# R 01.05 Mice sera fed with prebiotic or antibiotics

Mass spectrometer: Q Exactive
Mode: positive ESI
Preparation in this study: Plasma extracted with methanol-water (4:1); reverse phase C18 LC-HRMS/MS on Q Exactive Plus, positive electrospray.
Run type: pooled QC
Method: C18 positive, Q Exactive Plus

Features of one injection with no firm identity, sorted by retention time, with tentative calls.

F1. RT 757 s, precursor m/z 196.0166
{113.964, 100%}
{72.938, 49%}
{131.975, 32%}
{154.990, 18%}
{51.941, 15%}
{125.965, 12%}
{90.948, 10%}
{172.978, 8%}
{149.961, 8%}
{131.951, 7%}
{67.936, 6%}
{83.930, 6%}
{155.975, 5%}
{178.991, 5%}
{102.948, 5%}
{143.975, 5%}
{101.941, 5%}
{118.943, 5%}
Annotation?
Reads as inorganic or metal-containing ion. Confidence 0.80.

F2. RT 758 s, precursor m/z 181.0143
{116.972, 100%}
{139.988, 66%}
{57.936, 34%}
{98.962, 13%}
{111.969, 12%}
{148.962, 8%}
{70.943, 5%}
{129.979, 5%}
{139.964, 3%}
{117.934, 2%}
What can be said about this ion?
Reads as inorganic or metal-containing ion. Confidence 0.80.

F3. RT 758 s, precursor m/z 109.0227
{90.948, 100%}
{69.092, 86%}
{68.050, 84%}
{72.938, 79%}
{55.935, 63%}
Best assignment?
Reads as inorganic or metal-containing ion. A better scan would help confirm this. Confidence 0.78.

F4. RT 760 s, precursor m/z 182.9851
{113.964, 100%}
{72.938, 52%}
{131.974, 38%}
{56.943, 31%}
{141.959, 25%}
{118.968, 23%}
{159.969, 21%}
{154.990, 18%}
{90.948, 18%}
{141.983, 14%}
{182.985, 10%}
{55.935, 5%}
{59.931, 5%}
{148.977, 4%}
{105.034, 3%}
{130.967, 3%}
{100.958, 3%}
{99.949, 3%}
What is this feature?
Reads as inorganic or metal-containing ion. Confidence 0.80.

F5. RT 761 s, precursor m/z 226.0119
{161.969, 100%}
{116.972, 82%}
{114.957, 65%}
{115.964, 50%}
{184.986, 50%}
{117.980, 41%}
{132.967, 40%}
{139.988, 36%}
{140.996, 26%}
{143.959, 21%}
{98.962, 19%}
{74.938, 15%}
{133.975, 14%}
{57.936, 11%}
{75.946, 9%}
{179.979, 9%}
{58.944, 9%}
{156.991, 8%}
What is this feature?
Reads as inorganic or metal-containing ion. Confidence 0.80.

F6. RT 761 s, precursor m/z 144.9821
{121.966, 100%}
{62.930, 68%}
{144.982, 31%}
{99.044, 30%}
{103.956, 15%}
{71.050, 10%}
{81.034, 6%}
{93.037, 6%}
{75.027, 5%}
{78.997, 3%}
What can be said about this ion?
Reads as inorganic or metal-containing ion. Confidence 0.80.

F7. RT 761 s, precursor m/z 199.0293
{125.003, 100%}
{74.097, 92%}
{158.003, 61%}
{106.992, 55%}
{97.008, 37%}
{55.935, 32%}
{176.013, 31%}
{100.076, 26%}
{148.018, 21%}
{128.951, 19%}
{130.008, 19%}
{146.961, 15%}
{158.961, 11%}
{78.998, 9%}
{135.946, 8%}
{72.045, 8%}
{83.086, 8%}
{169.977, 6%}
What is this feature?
Fragments with one fitting formula: 72.045 C3H6NO+. No formula scored well. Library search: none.

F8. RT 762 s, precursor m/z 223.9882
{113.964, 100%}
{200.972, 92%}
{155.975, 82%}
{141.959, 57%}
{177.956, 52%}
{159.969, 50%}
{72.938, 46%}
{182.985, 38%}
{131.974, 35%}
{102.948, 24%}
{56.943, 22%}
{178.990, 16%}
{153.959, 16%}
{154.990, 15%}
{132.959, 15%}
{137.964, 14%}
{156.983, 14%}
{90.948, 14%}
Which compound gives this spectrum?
Reads as inorganic or metal-containing ion. Confidence 0.80.
